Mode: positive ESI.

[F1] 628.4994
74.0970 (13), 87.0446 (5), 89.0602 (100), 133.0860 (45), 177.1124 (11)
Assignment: [M+NH4]+ of C32H66O10; a weak lead is CCCCCCCCCCCCCCOCCOCCOCCOCCOCCOCCOCCOCCOCCO or something close to it. Likely class: Organooxygen compounds. RT 649 s.
Peak formulas, by exact mass: 87.0446: C4H7O2+; 89.0602: C4H9O2+; 133.0860: C6H13O3+; 177.1124: C8H17O4+
Candidates for C32H66O10 [M+NH4]+, with the chance of each: CCCCCCCCCCCCCCOCCOCCOCCOCCOCCOCCOCCOCCOCCO 0.65; not listed 0.35

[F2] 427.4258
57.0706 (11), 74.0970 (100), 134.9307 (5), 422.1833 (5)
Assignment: Best ion formula, uncertain: C26H55N2O2+. RT 656 s.
Peak formulas, by exact mass: 57.0706: C4H9+; 74.0970: C4H12N+
Candidates for C26H51NO2 [M+NH4]+, with the chance of each: 6,6-didecoxyhexanenitrile, CCCCCCCCCCOC(CCCCC#N)OCCCCCCCCCC 0.10; N,N-dibutyl-8-(3-octyloxiran-2-yl)octanamide, CCCCCCCCC1OC1CCCCCCCC(=O)N(CCCC)CCCC 0.04; not listed 0.86

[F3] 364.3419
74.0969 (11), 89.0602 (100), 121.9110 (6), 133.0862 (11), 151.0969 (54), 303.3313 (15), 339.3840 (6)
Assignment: C20H46NO4+; most likely C20H42O4 as [M+NH4]+. No structure assigned. RT 653 s.
Peak formulas, by exact mass: 151.0969: C6H15O4+
Candidates for C20H42O4 [M+NH4]+, with the chance of each: 2-[2-(2-tetradecoxyethoxy)ethoxy]ethanol, CCCCCCCCCCCCCCOCCOCCOCCO 0.51; 2-[2-(2-tetradecan-2-yloxyethoxy)ethoxy]ethanol, CCCCCCCCCCCCC(C)OCCOCCOCCO 0.05; not listed 0.44

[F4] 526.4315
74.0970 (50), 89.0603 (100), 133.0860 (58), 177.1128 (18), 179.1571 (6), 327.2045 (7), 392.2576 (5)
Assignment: Best ion formula, uncertain: C27H60NO8+. Likely class: Organooxygen compounds. RT 662 s.

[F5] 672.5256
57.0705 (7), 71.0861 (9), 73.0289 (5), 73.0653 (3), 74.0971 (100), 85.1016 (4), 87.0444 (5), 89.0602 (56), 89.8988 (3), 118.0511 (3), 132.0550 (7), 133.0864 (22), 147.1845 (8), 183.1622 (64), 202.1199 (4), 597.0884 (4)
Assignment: Best ion formula, uncertain: C34H74NO11+. Likely class: Organooxygen compounds. RT 654 s.
Peak formulas, by exact mass: 57.0705: C4H9+; 71.0861: C5H11+; 73.0289: C3H5O2+; 87.0444: C4H7O2+; 89.0602: C4H9O2+; 133.0864: C6H13O3+

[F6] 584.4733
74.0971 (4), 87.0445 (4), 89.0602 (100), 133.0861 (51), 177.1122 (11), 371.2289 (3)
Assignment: [M+NH4]+ of C30H62O9; a weak lead is CCCCCCCCCCCCCCOCCOCCOCCOCCOCCOCCOCCOCCO or something close to it. Likely class: Organooxygen compounds. RT 648 s.
Peak formulas, by exact mass: 89.0602: C4H9O2+; 133.0861: C6H13O3+; 177.1122: C8H17O4+
Candidates for C30H62O9 [M+NH4]+, with the chance of each: CCCCCCCCCCCCCCOCCOCCOCCOCCOCCOCCOCCOCCO 0.60; not listed 0.40

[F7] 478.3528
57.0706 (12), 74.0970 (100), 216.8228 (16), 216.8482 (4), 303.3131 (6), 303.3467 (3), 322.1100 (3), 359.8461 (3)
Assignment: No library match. Tentative formulas, best first: C28H48NO5+, score 0.74. If right, neutral C28H47NO5, [M+H]+. Under C28H48NO5+: fragments: 74.0970 C4H12N+, 57.0706 C4H9+. RT 648 s.

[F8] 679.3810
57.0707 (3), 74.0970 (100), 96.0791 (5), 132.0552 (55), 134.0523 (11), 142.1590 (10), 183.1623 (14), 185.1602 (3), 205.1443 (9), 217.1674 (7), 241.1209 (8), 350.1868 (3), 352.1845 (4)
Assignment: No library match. No formula scored well. Fragments with one fitting formula: 142.1590 C9H20N+, 74.0970 C4H12N+. RT 653 s.

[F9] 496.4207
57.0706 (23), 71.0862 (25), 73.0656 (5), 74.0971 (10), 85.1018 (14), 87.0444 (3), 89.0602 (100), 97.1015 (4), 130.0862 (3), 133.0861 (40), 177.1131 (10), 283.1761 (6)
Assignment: [M+NH4]+ of C26H54O7; a weak lead is 3,6,9,12,15,18-Hexaoxadotriacontan-1-ol, CCCCCCCCCCCCCCOCCOCCOCCOCCOCCOCCO or something close to it. Likely class: Organooxygen compounds. RT 656 s.
Peak formulas, by exact mass: 57.0706: C4H9+; 71.0862: C5H11+; 73.0656: C4H9O+; 85.1018: C6H13+; 283.1761: C12H27O7+
Candidates for C26H54O7 [M+NH4]+, with the chance of each: 3,6,9,12,15,18-Hexaoxadotriacontan-1-ol, CCCCCCCCCCCCCCOCCOCCOCCOCCOCCOCCO 0.58; not listed 0.42

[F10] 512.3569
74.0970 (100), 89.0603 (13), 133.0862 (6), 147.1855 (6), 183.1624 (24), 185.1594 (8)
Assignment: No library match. Tentative formulas, best first: C28H50NO7+, score 0.25. Fragments with one fitting formula: 133.0862 C6H13O3+, 89.0603 C4H9O2+, 74.0970 C4H12N+. RT 654 s.

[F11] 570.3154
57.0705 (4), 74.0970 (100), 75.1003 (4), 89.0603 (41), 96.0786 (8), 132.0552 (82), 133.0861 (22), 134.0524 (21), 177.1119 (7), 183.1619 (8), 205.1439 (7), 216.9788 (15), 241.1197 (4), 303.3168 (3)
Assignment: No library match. No formula scored well. Fragments with one fitting formula: 133.0861 C6H13O3+, 89.0603 C4H9O2+, 74.0970 C4H12N+. RT 655 s.

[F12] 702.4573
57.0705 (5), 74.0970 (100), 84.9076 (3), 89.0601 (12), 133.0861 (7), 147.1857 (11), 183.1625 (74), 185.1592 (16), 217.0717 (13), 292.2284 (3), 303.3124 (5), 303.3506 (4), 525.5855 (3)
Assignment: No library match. No formula scored well. Fragments with one fitting formula: 133.0861 C6H13O3+, 89.0601 C4H9O2+, 74.0970 C4H12N+. RT 660 s.

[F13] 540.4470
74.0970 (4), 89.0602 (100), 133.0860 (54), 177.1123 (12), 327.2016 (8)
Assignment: [M+NH4]+ of C28H58O8; a weak lead is CCCCCCCCCCCCCCOCCOCCOCCOCCOCCOCCOCCO or something close to it. RT 650 s.
Peak formulas, by exact mass: 327.2016: C14H31O8+
Candidates for C28H58O8 [M+NH4]+, with the chance of each: CCCCCCCCCCCCCCOCCOCCOCCOCCOCCOCCOCCO 0.60; not listed 0.40

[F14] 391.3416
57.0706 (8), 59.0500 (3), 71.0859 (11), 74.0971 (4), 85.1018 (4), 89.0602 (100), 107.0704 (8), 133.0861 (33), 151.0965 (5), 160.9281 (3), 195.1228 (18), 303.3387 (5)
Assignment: [M+H]+ of C22H46O5; probably 2-[2-[2-(2-tetradecoxyethoxy)ethoxy]ethoxy]ethanol, CCCCCCCCCCCCCCOCCOCCOCCOCCO or a near isomer. Likely class: Organooxygen compounds. RT 654 s.
Peak formulas, by exact mass: 57.0706: C4H9+; 71.0859: C5H11+; 85.1018: C6H13+; 107.0704: C4H11O3+; 151.0965: C6H15O4+; 195.1228: C8H19O5+ (C14H28 lost)
Candidates for C22H46O5 [M+H]+, with the chance of each: 2-[2-[2-(2-tetradecoxyethoxy)ethoxy]ethoxy]ethanol, CCCCCCCCCCCCCCOCCOCCOCCOCCO 0.70; not listed 0.30

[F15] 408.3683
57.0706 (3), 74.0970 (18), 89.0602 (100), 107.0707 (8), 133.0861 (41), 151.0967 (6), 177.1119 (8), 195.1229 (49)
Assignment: [M+NH4]+ of C22H46O5; a weak lead is 2-[2-[2-(2-tetradecoxyethoxy)ethoxy]ethoxy]ethanol, CCCCCCCCCCCCCCOCCOCCOCCOCCO or something close to it. Likely class: Organooxygen compounds. RT 652 s.
Peak formulas, by exact mass: 107.0707: C4H11O3+; 151.0967: C6H15O4+; 195.1229: C8H19O5+
Candidates for C22H46O5 [M+NH4]+, with the chance of each: 2-[2-[2-(2-tetradecoxyethoxy)ethoxy]ethoxy]ethanol, CCCCCCCCCCCCCCOCCOCCOCCOCCO 0.64; not listed 0.36

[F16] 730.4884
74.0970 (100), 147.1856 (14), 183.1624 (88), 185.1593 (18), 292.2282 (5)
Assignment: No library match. Tentative formulas, best first: C42H68NO9+, score 0.33. Fragments with one fitting formula: 74.0970 C4H12N+. RT 650 s.

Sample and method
Source given for the study: environmental samples
MS platform: Q Exactive HF
Preparation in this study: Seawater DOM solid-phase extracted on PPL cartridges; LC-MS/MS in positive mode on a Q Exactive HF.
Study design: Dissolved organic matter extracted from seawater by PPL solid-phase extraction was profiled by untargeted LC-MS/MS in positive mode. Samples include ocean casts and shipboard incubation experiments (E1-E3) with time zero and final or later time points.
Setting: ocean cast 12
Extract: PPL solid-phase extraction
Method: LC-MS/MS positive mode, Q Exactive HF
Material: seawater dissolved organic matter
Project: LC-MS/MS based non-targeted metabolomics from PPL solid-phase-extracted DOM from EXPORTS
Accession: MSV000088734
